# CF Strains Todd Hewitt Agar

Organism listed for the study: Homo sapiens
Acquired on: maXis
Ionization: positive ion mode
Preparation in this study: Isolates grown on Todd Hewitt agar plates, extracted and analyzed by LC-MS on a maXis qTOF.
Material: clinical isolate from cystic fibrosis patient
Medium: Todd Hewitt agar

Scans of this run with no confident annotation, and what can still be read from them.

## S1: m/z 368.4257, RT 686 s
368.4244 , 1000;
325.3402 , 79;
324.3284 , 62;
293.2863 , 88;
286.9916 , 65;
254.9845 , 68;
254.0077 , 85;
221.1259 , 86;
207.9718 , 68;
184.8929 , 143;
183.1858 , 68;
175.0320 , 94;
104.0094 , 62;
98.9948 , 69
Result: Best ion formula, uncertain: C25H54N+. A better scan would help confirm this.

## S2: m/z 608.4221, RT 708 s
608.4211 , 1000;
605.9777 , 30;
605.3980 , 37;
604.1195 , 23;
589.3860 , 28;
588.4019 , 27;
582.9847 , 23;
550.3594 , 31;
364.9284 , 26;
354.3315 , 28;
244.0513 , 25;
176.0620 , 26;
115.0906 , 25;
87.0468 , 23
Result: Best ion formula, uncertain: C38H55N3NaO2+. Another ion of the same compound would help confirm this.

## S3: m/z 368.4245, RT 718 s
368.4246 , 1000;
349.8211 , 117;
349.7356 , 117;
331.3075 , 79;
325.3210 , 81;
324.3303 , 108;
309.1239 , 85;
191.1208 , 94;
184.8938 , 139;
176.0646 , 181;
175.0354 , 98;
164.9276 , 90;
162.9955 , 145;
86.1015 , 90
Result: Best ion formula, uncertain: C25H54N+. A better scan would help confirm this.

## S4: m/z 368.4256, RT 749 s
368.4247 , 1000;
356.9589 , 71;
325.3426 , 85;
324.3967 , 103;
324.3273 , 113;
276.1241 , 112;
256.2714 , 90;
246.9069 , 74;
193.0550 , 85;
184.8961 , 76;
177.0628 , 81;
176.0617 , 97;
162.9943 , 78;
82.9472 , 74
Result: Best ion formula, uncertain: C25H54N+. A better scan would help confirm this.

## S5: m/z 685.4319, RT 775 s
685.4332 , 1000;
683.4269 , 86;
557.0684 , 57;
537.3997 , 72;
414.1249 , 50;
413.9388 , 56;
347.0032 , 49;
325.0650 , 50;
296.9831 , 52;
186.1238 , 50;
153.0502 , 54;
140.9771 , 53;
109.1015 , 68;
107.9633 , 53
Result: Best ion formula, uncertain: C42H63NaO4P+. Another ion of the same compound would help confirm this.

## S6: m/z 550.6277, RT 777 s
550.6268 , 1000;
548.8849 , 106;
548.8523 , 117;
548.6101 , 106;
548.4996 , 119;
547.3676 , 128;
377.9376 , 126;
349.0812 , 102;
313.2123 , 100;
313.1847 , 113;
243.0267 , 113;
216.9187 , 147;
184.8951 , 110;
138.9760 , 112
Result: Best ion formula, uncertain: C38H80N+. A better scan would help confirm this. Much of the strong signal is not assigned to this ion.

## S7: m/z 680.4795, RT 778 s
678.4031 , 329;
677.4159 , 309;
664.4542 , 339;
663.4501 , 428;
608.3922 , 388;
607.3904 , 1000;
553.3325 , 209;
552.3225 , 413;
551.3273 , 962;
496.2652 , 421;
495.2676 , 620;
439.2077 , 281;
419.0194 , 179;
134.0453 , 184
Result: Best ion formula, uncertain: C42H67NO4P+.
Annotated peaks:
- 663.4501 C42H64O4P+ (NH3 lost)
- 607.3904 C38H56O4P+ (C4H11N lost)
- 552.3225 C33H47NO4P+
- 551.3273 C34H48O4P+
- 495.2676 C30H40O4P+

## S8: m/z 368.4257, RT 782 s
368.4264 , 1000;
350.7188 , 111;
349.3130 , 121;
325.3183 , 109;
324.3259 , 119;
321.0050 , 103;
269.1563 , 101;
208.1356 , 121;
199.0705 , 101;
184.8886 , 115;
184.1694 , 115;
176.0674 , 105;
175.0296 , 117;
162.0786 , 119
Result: Best ion formula, uncertain: C25H54N+. A better scan would help confirm this. Much of the strong signal is not assigned to this ion.

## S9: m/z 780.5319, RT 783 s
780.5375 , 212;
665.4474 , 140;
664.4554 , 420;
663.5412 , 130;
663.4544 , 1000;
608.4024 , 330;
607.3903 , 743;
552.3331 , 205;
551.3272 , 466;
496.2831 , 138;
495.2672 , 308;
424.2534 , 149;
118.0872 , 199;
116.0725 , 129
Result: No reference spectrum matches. No formula scored well. Small ions: 118.0872 C5H12NO2+.

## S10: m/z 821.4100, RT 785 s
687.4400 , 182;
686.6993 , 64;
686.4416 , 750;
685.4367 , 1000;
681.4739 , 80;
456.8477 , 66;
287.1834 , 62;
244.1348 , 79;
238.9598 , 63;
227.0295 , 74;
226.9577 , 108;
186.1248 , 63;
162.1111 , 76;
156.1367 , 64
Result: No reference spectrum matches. No formula scored well.

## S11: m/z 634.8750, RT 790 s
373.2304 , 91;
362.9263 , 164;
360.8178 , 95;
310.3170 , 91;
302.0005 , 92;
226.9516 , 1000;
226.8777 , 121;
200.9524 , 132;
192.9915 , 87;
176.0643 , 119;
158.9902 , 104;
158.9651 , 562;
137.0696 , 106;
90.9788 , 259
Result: Reads as inorganic or metal-containing ion. A better scan would help confirm this.

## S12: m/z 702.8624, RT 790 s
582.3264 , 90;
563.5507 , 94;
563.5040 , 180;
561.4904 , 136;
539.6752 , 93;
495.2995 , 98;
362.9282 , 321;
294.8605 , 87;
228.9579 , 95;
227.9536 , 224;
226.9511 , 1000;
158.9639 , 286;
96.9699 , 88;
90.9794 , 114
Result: Probably not a sample metabolite as such: salt cluster ion, C7H14O21P2Na9+. A better scan would help confirm this.

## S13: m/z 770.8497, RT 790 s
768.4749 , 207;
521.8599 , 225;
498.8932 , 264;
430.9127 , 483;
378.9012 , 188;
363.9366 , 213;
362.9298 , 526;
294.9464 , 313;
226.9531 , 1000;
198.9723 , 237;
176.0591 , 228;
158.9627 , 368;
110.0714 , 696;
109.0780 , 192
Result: Probably not a sample metabolite as such: salt cluster ion, C11H7O18F6Na10+. A better scan would help confirm this.

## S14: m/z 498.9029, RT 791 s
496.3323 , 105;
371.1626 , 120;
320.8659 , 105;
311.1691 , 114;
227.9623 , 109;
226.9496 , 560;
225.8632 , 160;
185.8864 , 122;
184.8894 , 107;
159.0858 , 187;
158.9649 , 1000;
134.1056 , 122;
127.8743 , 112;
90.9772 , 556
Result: Reads as inorganic or metal-containing ion. A better scan would help confirm this.

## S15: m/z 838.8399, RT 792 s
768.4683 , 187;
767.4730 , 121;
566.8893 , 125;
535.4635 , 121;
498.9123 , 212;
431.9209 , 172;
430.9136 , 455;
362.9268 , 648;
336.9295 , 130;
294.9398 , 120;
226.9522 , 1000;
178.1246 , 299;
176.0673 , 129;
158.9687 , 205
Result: Probably not a sample metabolite as such: salt cluster ion, C12H12O24Na13+. A better scan would help confirm this.

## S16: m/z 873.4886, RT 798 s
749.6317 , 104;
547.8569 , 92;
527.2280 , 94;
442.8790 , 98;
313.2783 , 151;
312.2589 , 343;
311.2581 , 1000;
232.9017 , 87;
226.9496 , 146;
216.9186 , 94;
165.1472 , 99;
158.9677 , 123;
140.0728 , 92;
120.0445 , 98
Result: Best ion formula, uncertain: C41H79O15P2+.
Annotated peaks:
- 311.2581 C19H35O3+
- 226.9496 C4H5O7P2+
- 158.9677 CH4O7P+
Candidates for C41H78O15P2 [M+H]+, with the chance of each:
- CCCCCCC=CCCCCCCCC(=O)OCC(O)COP(=O)(O)OCC(O)COP(=O)(O)OCC(O)COC(=O)CCCCCCCC=CCCCCCC 20%
- CCCC=CCC=CCCCCCCCC(=O)OCC(O)COP(=O)(O)OCC(O)COP(=O)(O)OCC(O)COC(=O)CCCCCCCCCCCCCCC 6%
- CC=CCCCCCCCCCCCCC(=O)OCC(COP(=O)(O)OCC(O)COP(=O)(O)OCC(O)CO)OC(=O)CCCCCCCC=CCCCCCC 5%
- CCCCCCCCC=CCCCCCC(=O)OCC(O)COP(=O)(O)OCC(O)COP(=O)(O)OCC(O)COC(=O)CCCCCC=CCCCCCCCC 5%
- CCCCCCCCC=CCC=CCCC(=O)OCC(O)COP(=O)(O)OCC(O)COP(=O)(O)OCC(O)COC(=O)CCCCCCCCCCCCCCC 3%
- something else 61%
